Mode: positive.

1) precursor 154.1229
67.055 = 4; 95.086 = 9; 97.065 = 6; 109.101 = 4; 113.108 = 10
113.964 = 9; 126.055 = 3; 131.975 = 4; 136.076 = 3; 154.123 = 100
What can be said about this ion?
Ion formula probably C9H16NO+. Observed at 6.0 min.

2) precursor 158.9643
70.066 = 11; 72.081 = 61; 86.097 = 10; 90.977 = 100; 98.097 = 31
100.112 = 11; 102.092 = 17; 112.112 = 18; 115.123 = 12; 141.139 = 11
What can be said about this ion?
No formula scored well. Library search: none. Observed at 6.0 min.

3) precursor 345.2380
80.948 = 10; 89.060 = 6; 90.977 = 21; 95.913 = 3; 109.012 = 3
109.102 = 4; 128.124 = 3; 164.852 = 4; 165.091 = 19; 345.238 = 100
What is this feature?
Fragments with one fitting formula: 109.102 C8H13+, 89.060 C4H9O2+. Possible markers: 89.060 (polyethylene glycol unit). No formula scored well. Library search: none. Observed at 6.0 min.

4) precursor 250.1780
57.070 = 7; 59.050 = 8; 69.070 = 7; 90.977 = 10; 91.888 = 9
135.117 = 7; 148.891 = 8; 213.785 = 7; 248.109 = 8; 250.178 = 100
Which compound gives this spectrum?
Ion formula C13H25NNaO2+; adduct and structure open. This ion alone may not settle the call. Observed at 6.0 min.

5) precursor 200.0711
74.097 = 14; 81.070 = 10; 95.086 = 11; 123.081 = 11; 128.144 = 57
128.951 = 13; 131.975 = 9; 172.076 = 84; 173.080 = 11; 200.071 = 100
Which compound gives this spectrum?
Losses from the precursor: CO to 172.076. Fragments with one fitting formula: 123.081 C8H11O+. No formula scored well. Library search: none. Observed at 6.1 min.

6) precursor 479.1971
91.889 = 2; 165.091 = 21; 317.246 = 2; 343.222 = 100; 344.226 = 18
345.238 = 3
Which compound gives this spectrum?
No formula scored well. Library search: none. Observed at 6.1 min.

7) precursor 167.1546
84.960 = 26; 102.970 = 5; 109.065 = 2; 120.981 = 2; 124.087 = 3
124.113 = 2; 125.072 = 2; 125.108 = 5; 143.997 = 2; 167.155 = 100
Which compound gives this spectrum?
Ion formula probably C10H19N2+. This spectrum alone may not be enough to confirm it. Observed at 6.1 min.

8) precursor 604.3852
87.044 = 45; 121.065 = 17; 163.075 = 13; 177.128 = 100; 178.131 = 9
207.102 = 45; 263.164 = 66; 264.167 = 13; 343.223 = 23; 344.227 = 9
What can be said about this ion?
[M+NH4]+ of C34H50O8, probably Cc1cc(CCC(=O)OCCOCCOCCOC(=O)CCc2cc(C)c(O)c(C(C)(C)C)c2)cc(C(C)(C)C)c1O. (p = 0.84). Observed at 6.1 min.
Annotated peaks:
- 263.164 C16H23O3+ (piece *CCOC(=O)CCc1cc(C)c(O)c(C(C)(C)C)c1)
- 207.102 C12H15O3+
- 177.128 C12H17O+ (piece *Cc1cc(C)c(O)c(C(C)(C)C)c1)
- 163.075 C10H11O2+
- 121.065 C8H9O+
- 87.044 C4H7O2+
Chance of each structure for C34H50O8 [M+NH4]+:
- Cc1cc(CCC(=O)OCCOCCOCCOC(=O)CCc2cc(C)c(O)c(C(C)(C)C)c2)cc(C(C)(C)C)c1O, p=84%
- something else, p=16%

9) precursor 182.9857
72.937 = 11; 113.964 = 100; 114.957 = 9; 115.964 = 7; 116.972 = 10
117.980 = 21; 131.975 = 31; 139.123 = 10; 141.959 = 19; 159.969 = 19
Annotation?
Likely inorganic or metal-containing ion. (p = 0.80). Observed at 6.1 min.

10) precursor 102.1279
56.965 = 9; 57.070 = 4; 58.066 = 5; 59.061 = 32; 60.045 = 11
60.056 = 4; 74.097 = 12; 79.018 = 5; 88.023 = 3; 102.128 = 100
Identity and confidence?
Ion formula C6H16N+; adduct and structure open. Observed at 6.1 min.

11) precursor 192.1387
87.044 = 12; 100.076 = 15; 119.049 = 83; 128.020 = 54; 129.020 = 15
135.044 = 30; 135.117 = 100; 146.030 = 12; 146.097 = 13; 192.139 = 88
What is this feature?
Tentatively DEET, CCN(CC)C(=O)c1cccc(C)c1 (C12H17NO, [M+H]+). (p = 0.68). Observed at 6.1 min.
Annotated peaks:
- 192.139 precursor
- 146.097 C10H12N+ (C2H6O lost)
- 135.117 C10H15+ (C2H3NO lost)
- 119.049 C8H7O+ (C4H11N lost)
- 100.076 C5H10NO+ (C7H8 lost)
Chance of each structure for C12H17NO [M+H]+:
- DEET, CCN(CC)C(=O)c1cccc(C)c1, p=68%
- something else, p=32%

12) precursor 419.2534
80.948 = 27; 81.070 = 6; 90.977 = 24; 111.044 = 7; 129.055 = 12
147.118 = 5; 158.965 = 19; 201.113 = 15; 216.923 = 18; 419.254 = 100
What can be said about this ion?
Fragments with one fitting formula: 147.118 C11H15+, 129.055 C6H9O3+, 111.044 C6H7O2+, 81.070 C6H9+. No formula scored well. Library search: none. Observed at 6.2 min.

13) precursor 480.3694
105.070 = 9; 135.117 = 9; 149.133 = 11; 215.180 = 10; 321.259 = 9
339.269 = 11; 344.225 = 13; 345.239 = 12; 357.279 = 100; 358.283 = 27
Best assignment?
Ion formula probably C28H50NO5+. Much of the strong signal is not assigned to this ion. Observed at 6.2 min.

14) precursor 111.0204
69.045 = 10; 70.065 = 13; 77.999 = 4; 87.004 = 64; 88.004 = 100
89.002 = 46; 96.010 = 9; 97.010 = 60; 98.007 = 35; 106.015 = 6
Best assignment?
No formula scored well. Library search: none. Observed at 6.2 min.

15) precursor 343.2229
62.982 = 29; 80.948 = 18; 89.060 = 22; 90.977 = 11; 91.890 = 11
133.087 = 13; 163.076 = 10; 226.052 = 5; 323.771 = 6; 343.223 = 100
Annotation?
Ion formula probably C17H31N2O5+. This scan alone may not settle the call. Observed at 6.2 min.

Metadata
Organism: Homo sapiens
Acquired on: Q Exactive
Preparation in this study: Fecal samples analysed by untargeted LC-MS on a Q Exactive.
Clinical group: inflammatory bowel disease
Material: feces
Study: IBD Stool Samples Metabolomics
